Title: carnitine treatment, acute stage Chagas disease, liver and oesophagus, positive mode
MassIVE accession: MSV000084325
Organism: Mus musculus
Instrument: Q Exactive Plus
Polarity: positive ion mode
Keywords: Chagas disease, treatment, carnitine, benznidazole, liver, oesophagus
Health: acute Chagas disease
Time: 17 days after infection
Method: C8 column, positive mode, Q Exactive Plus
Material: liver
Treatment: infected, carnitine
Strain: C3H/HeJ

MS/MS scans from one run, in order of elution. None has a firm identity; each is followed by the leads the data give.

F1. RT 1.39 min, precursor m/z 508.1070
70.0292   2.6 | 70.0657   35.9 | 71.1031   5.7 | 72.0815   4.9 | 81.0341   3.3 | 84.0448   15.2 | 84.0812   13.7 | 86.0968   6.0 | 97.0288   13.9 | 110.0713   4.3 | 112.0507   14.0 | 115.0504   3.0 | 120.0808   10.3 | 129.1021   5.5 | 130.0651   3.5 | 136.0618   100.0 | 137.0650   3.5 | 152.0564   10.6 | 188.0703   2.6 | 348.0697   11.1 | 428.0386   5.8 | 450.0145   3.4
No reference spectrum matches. Formula candidates: C16H23N5O12P+, score 0.09. Fragments with one fitting formula: 120.0808 C8H10N+, 112.0507 C4H6N3O+, 97.0288 C5H5O2+, 86.0968 C5H12N+, 84.0812 C5H10N+, 84.0448 C4H6NO+, 70.0657 C4H8N+.

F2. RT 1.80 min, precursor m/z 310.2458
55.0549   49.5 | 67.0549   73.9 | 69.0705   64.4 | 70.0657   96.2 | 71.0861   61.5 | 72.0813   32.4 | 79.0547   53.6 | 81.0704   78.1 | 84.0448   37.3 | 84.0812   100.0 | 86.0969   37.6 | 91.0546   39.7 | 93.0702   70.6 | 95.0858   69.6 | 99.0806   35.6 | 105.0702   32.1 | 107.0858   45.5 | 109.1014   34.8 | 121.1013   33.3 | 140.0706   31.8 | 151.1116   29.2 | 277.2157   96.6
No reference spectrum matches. No confident formula. Fragments with one fitting formula: 109.1014 C8H13+, 107.0858 C8H11+, 105.0702 C8H9+, 95.0858 C7H11+, 93.0702 C7H9+, 91.0546 C7H7+, 86.0969 C5H12N+, 84.0812 C5H10N+, 84.0448 C4H6NO+, 81.0704 C6H9+, 79.0547 C6H7+, 72.0813 C4H10N+, 71.0861 C5H11+, 70.0657 C4H8N+, 69.0705 C5H9+, 67.0549 C5H7+, 55.0549 C4H7+.

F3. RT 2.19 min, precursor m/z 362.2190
60.0814   15.3 (C3H10N+) | 67.0548   6.2 (C5H7+) | 70.0657   25.7 (C4H8N+) | 72.0813   6.4 (C4H10N+) | 81.0703   4.9 (C6H9+) | 84.0448   4.7 (C4H6NO+) | 84.0812   9.8 (C5H10N+) | 85.0288   72.6 (C4H5O2+) | 86.0968   12.3 (C5H12N+) | 95.0858   49.8 (C7H11+) | 109.1013   12.1 (C8H13+) | 110.0715   3.9 | 129.1021   6.5 | 137.0960   20.3 (C9H13O+) | 139.0752   9.7 (C8H11O2+) | 144.1016   4.6 (C7H14NO2+) | 155.1065   6.1 (C9H15O2+) | 165.0908   22.9 (C10H13O2+ (loss of C7H19NO5)) | 183.1015   5.2 (C10H15O3+ (loss of C7H17NO4)) | 201.1113   5.2 | 239.1274   11.6 | 362.2165   100.0 (C17H32NO7+ (precursor))
Probably CAR 10:1;O3, C17H31NO7, as [M+H]+. Estimated probability 0.87.

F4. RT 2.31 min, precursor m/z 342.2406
60.0815   8.9 (C3H10N+) | 67.0548   4.9 (C5H7+) | 70.0657   100.0 (C4H8N+) | 71.0689   4.4 | 72.0813   7.8 (C4H10N+) | 84.0812   4.1 (C5H10N+) | 85.0288   46.6 (C4H5O2+) | 86.0968   39.4 (C5H12N+) | 95.0858   37.7 (C7H11+) | 109.1014   4.8 (C8H13+) | 116.0707   4.8 (C5H10NO2+) | 123.0806   4.2 (C8H11O+) | 137.0961   9.9 (C9H13O+) | 165.0908   10.4 (C10H13O2+ (loss of C7H19N3O2)) | 183.1490   15.1 (C10H19N2O+ (loss of C7H13NO3)) | 185.1649   4.3 (C10H21N2O+ (loss of C7H11NO3)) | 211.1438   11.7 (C11H19N2O2+ (loss of C6H13NO2)) | 229.1542   33.7 (C11H21N2O3+ (loss of C6H11NO)) | 230.1583   4.5 | 239.1273   7.3 (C13H19O4+ (loss of C4H13N3)) | 285.1329   4.8 | 342.2379   14.6 (C17H32N3O4+ (precursor))
Tentative composition C17H32N3O4+. Estimated probability 0.75.

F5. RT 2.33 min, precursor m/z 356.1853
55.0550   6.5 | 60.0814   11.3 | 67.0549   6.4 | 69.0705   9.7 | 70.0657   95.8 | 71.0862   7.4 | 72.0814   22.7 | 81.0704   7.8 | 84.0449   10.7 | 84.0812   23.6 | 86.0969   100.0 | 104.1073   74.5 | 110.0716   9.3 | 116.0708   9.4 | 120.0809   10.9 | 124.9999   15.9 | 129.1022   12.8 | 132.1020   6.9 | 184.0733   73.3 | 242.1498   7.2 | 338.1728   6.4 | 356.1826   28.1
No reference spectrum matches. Formula candidates: C13H30N3O6S+, score 0.45. Fragments with one fitting formula: 120.0809 C8H10N+, 116.0708 C5H10NO2+, 104.1073 C5H14NO+, 86.0969 C5H12N+, 84.0812 C5H10N+, 84.0449 C4H6NO+, 81.0704 C6H9+, 72.0814 C4H10N+, 71.0862 C5H11+, 70.0657 C4H8N+, 69.0705 C5H9+, 67.0549 C5H7+, 60.0814 C3H10N+, 55.0550 C4H7+.

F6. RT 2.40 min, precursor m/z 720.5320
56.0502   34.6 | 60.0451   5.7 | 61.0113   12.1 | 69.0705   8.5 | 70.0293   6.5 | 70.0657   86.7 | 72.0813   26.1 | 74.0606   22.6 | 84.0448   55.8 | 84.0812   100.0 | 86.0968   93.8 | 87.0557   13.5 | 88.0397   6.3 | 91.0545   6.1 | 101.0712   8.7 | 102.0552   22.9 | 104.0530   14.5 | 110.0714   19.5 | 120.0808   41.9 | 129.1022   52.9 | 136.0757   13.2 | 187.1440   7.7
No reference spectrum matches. Formula candidates: C41H74N3O5S+, score 0.21. Fragments with one fitting formula: 120.0808 C8H10N+, 110.0714 C5H8N3+, 102.0552 C4H8NO2+, 101.0712 C4H9N2O+, 91.0545 C7H7+, 88.0397 C3H6NO2+, 87.0557 C3H7N2O+, 86.0968 C5H12N+, 84.0812 C5H10N+, 84.0448 C4H6NO+, 74.0606 C3H8NO+, 72.0813 C4H10N+, 70.0657 C4H8N+, 70.0293 C3H4NO+, 69.0705 C5H9+, 60.0451 C2H6NO+, 56.0502 C3H6N+.

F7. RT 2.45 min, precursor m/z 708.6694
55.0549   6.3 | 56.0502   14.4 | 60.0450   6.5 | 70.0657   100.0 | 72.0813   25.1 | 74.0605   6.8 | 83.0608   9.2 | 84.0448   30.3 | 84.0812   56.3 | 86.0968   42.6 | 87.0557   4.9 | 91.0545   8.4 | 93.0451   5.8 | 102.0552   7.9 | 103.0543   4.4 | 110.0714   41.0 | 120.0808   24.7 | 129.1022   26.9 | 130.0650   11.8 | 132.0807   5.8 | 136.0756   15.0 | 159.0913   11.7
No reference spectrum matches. No confident formula. Fragments with one fitting formula: 159.0913 C10H11N2+, 132.0807 C9H10N+, 130.0650 C9H8N+, 120.0808 C8H10N+, 110.0714 C5H8N3+, 102.0552 C4H8NO2+, 93.0451 C5H5N2+, 91.0545 C7H7+, 86.0968 C5H12N+, 84.0812 C5H10N+, 84.0448 C4H6NO+, 83.0608 C4H7N2+, 74.0605 C3H8NO+, 72.0813 C4H10N+, 70.0657 C4H8N+, 60.0450 C2H6NO+, 56.0502 C3H6N+, 55.0549 C4H7+.

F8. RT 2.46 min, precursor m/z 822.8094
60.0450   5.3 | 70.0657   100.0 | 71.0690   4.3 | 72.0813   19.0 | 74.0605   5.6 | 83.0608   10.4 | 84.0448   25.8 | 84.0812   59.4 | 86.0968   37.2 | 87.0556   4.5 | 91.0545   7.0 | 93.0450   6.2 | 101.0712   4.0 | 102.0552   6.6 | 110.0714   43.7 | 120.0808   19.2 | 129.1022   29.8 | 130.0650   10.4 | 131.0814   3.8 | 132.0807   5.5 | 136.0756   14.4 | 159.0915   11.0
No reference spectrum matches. No confident formula. Fragments with one fitting formula: 159.0915 C10H11N2+, 132.0807 C9H10N+, 130.0650 C9H8N+, 120.0808 C8H10N+, 110.0714 C5H8N3+, 102.0552 C4H8NO2+, 93.0450 C5H5N2+, 91.0545 C7H7+, 86.0968 C5H12N+, 84.0812 C5H10N+, 84.0448 C4H6NO+, 83.0608 C4H7N2+, 74.0605 C3H8NO+, 72.0813 C4H10N+, 70.0657 C4H8N+, 60.0450 C2H6NO+.

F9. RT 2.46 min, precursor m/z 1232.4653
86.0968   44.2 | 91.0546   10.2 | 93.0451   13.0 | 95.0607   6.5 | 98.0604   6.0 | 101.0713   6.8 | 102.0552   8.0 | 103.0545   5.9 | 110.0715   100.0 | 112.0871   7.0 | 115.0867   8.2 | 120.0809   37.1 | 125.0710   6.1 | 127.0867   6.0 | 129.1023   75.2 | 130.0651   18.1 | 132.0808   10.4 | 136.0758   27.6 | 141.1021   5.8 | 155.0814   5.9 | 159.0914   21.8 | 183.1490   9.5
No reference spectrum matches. No confident formula. Fragments with one fitting formula: 159.0914 C10H11N2+, 132.0808 C9H10N+, 130.0651 C9H8N+, 120.0809 C8H10N+, 115.0867 C5H11N2O+, 112.0871 C5H10N3+, 110.0715 C5H8N3+, 103.0545 C8H7+, 102.0552 C4H8NO2+, 101.0713 C4H9N2O+, 98.0604 C5H8NO+, 95.0607 C5H7N2+, 93.0451 C5H5N2+, 91.0546 C7H7+, 86.0968 C5H12N+.

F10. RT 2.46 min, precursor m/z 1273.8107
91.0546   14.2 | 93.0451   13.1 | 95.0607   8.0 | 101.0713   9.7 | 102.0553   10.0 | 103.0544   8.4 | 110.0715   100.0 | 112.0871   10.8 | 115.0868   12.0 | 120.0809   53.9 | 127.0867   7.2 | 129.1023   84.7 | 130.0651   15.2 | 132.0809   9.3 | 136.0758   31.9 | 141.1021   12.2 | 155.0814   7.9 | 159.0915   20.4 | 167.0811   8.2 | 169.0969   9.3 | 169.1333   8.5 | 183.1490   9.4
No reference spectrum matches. No confident formula. Fragments with one fitting formula: 159.0915 C10H11N2+, 132.0809 C9H10N+, 130.0651 C9H8N+, 120.0809 C8H10N+, 115.0868 C5H11N2O+, 112.0871 C5H10N3+, 110.0715 C5H8N3+, 103.0544 C8H7+, 102.0553 C4H8NO2+, 101.0713 C4H9N2O+, 95.0607 C5H7N2+, 93.0451 C5H5N2+, 91.0546 C7H7+.

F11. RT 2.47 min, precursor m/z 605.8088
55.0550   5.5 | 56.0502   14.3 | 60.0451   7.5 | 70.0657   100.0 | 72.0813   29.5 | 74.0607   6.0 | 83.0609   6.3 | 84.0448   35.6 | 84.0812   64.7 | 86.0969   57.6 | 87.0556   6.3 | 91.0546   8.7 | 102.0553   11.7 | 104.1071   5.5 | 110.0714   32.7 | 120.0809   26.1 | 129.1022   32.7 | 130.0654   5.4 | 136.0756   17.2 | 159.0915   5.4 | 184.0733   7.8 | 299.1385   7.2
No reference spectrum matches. No confident formula. Fragments with one fitting formula: 159.0915 C10H11N2+, 130.0654 C9H8N+, 120.0809 C8H10N+, 110.0714 C5H8N3+, 104.1071 C5H14NO+, 102.0553 C4H8NO2+, 91.0546 C7H7+, 87.0556 C3H7N2O+, 86.0969 C5H12N+, 84.0812 C5H10N+, 84.0448 C4H6NO+, 83.0609 C4H7N2+, 74.0607 C3H8NO+, 72.0813 C4H10N+, 70.0657 C4H8N+, 60.0451 C2H6NO+, 56.0502 C3H6N+, 55.0550 C4H7+.

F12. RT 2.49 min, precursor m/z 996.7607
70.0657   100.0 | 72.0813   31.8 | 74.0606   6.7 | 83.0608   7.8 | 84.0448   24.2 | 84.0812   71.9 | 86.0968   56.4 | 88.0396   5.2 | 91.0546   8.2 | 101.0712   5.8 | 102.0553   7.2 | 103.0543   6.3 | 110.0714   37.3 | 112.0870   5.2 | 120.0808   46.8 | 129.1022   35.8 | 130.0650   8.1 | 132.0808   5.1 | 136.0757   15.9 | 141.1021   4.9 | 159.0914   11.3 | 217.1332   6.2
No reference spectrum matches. No confident formula. Fragments with one fitting formula: 159.0914 C10H11N2+, 132.0808 C9H10N+, 130.0650 C9H8N+, 120.0808 C8H10N+, 112.0870 C5H10N3+, 110.0714 C5H8N3+, 103.0543 C8H7+, 102.0553 C4H8NO2+, 101.0712 C4H9N2O+, 91.0546 C7H7+, 88.0396 C3H6NO2+, 86.0968 C5H12N+, 84.0812 C5H10N+, 84.0448 C4H6NO+, 83.0608 C4H7N2+, 74.0606 C3H8NO+, 72.0813 C4H10N+, 70.0657 C4H8N+.

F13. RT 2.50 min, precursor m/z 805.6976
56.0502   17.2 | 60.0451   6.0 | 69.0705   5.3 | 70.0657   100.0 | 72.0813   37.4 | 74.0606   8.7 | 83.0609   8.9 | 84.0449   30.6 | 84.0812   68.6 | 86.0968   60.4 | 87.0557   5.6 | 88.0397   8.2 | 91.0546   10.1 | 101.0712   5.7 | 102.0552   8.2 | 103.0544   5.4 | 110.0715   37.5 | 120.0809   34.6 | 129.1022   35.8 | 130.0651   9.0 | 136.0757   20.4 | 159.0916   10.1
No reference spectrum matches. No confident formula. Fragments with one fitting formula: 159.0916 C10H11N2+, 130.0651 C9H8N+, 120.0809 C8H10N+, 110.0715 C5H8N3+, 103.0544 C8H7+, 102.0552 C4H8NO2+, 101.0712 C4H9N2O+, 91.0546 C7H7+, 88.0397 C3H6NO2+, 87.0557 C3H7N2O+, 86.0968 C5H12N+, 84.0812 C5H10N+, 84.0449 C4H6NO+, 83.0609 C4H7N2+, 74.0606 C3H8NO+, 72.0813 C4H10N+, 70.0657 C4H8N+, 69.0705 C5H9+, 60.0451 C2H6NO+, 56.0502 C3H6N+.

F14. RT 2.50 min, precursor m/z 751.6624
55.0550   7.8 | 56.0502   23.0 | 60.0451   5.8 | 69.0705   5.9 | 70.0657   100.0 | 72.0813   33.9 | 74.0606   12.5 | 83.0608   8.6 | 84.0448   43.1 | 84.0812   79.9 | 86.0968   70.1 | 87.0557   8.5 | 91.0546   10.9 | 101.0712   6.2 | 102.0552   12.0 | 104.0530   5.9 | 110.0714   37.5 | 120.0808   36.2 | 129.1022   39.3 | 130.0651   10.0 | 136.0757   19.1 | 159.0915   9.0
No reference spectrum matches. No confident formula. Fragments with one fitting formula: 159.0915 C10H11N2+, 130.0651 C9H8N+, 120.0808 C8H10N+, 110.0714 C5H8N3+, 102.0552 C4H8NO2+, 101.0712 C4H9N2O+, 91.0546 C7H7+, 87.0557 C3H7N2O+, 86.0968 C5H12N+, 84.0812 C5H10N+, 84.0448 C4H6NO+, 83.0608 C4H7N2+, 74.0606 C3H8NO+, 72.0813 C4H10N+, 70.0657 C4H8N+, 69.0705 C5H9+, 60.0451 C2H6NO+, 56.0502 C3H6N+, 55.0550 C4H7+.

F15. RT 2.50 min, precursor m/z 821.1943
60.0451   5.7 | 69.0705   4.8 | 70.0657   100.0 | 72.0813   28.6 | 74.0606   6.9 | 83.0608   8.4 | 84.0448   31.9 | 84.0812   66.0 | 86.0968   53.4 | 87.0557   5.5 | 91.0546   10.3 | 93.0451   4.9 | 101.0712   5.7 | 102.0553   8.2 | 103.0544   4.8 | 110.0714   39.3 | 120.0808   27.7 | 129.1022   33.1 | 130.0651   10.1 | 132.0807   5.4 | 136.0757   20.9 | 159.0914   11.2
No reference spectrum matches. No confident formula. Fragments with one fitting formula: 159.0914 C10H11N2+, 132.0807 C9H10N+, 130.0651 C9H8N+, 120.0808 C8H10N+, 110.0714 C5H8N3+, 102.0553 C4H8NO2+, 101.0712 C4H9N2O+, 91.0546 C7H7+, 87.0557 C3H7N2O+, 86.0968 C5H12N+, 84.0812 C5H10N+, 84.0448 C4H6NO+, 83.0608 C4H7N2+, 74.0606 C3H8NO+, 72.0813 C4H10N+, 70.0657 C4H8N+, 60.0451 C2H6NO+.

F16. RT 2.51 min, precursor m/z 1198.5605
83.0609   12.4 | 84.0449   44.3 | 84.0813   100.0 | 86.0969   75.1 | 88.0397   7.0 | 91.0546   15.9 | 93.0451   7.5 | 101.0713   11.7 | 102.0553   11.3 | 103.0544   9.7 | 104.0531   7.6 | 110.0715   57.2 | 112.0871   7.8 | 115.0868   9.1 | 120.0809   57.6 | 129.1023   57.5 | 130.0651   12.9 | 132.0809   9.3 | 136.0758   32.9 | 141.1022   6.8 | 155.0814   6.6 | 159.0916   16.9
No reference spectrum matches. No confident formula. Fragments with one fitting formula: 159.0916 C10H11N2+, 132.0809 C9H10N+, 130.0651 C9H8N+, 120.0809 C8H10N+, 115.0868 C5H11N2O+, 112.0871 C5H10N3+, 103.0544 C8H7+, 102.0553 C4H8NO2+, 101.0713 C4H9N2O+, 93.0451 C5H5N2+, 91.0546 C7H7+, 88.0397 C3H6NO2+, 86.0969 C5H12N+, 84.0813 C5H10N+, 84.0449 C4H6NO+, 83.0609 C4H7N2+.

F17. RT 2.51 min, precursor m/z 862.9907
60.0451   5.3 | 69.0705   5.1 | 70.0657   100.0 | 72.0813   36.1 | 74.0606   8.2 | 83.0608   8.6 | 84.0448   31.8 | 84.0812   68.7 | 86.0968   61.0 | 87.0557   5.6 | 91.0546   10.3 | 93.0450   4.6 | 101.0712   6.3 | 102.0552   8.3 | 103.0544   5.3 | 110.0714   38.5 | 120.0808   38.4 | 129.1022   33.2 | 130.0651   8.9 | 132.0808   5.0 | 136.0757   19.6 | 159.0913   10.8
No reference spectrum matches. No confident formula. Fragments with one fitting formula: 159.0913 C10H11N2+, 130.0651 C9H8N+, 120.0808 C8H10N+, 110.0714 C5H8N3+, 103.0544 C8H7+, 102.0552 C4H8NO2+, 101.0712 C4H9N2O+, 91.0546 C7H7+, 87.0557 C3H7N2O+, 86.0968 C5H12N+, 84.0812 C5H10N+, 84.0448 C4H6NO+, 83.0608 C4H7N2+, 74.0606 C3H8NO+, 72.0813 C4H10N+, 70.0657 C4H8N+, 69.0705 C5H9+, 60.0451 C2H6NO+.

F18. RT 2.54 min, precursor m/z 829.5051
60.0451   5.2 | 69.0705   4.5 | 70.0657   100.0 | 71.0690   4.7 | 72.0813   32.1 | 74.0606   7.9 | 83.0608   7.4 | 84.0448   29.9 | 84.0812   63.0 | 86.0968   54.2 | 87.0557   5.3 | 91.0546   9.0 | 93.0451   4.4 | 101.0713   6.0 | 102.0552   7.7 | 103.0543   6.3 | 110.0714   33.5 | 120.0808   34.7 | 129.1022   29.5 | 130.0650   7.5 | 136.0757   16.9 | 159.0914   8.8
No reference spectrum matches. No confident formula. Fragments with one fitting formula: 159.0914 C10H11N2+, 130.0650 C9H8N+, 120.0808 C8H10N+, 110.0714 C5H8N3+, 103.0543 C8H7+, 102.0552 C4H8NO2+, 101.0713 C4H9N2O+, 91.0546 C7H7+, 87.0557 C3H7N2O+, 86.0968 C5H12N+, 84.0812 C5H10N+, 84.0448 C4H6NO+, 83.0608 C4H7N2+, 74.0606 C3H8NO+, 72.0813 C4H10N+, 70.0657 C4H8N+, 60.0451 C2H6NO+.

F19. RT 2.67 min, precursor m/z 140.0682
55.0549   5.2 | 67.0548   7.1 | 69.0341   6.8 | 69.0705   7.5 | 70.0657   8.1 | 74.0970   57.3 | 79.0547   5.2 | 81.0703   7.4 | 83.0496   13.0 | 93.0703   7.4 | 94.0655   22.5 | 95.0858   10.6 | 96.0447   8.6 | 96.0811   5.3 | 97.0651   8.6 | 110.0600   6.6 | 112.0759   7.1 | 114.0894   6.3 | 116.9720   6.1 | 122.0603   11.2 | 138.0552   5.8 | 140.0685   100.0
Tentative composition C5H11NNaO2+. The call may need more than this one scan.

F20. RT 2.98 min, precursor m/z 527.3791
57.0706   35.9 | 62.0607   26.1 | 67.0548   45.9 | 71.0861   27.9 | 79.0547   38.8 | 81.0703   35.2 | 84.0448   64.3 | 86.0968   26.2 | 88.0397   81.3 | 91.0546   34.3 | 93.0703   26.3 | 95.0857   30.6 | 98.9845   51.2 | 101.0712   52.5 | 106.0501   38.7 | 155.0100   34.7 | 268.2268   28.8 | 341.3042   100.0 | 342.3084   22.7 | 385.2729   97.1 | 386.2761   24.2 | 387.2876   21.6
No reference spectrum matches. No confident formula. Fragments with one fitting formula: 106.0501 C3H8NO3+, 101.0712 C4H9N2O+, 95.0857 C7H11+, 93.0703 C7H9+, 91.0546 C7H7+, 88.0397 C3H6NO2+, 86.0968 C5H12N+, 84.0448 C4H6NO+, 81.0703 C6H9+, 79.0547 C6H7+, 71.0861 C5H11+, 67.0548 C5H7+, 62.0607 C2H8NO+, 57.0706 C4H9+.

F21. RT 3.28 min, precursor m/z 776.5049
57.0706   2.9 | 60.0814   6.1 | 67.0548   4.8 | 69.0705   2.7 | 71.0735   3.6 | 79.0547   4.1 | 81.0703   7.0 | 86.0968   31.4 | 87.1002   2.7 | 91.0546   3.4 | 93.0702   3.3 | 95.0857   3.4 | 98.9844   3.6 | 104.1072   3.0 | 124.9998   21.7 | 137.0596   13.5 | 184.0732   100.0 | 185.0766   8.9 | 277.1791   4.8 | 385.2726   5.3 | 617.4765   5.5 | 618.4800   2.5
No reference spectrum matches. No confident formula. Fragments with one fitting formula: 86.0968 C5H12N+, 81.0703 C6H9+, 60.0814 C3H10N+.

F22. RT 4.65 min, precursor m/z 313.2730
55.0548   3.3 (C4H7+) | 57.0342   9.3 (C3H5O+) | 57.0706   38.4 (C4H9+) | 67.0548   5.3 (C5H7+) | 69.0705   7.6 (C5H9+) | 70.1032   8.2 | 71.0860   23.0 (C5H11+) | 74.9203   1.4 | 81.0701   12.6 (C6H9+) | 83.0858   8.4 (C6H11+) | 85.1017   11.6 (C6H13+) | 89.0605   1.8 | 91.0546   7.9 (C7H7+) | 95.0859   16.1 (C7H11+) | 97.1015   3.2 (C7H13+) | 109.1011   6.4 (C8H13+) | 123.1164   2.5 (C9H15+ (loss of C10H22O3)) | 149.0231   3.4 | 153.1018   1.4 | 239.2363   2.2 (C16H31O+ (loss of C3H6O2)) | 257.2473   2.7 (C16H33O2+ (loss of C3H4O)) | 313.2729   100.0 (C19H37O3+ (precursor))
Tentatively the lipid MG 16:0 (C19H38O4, [M+H-H2O]+). Estimated probability 0.62.
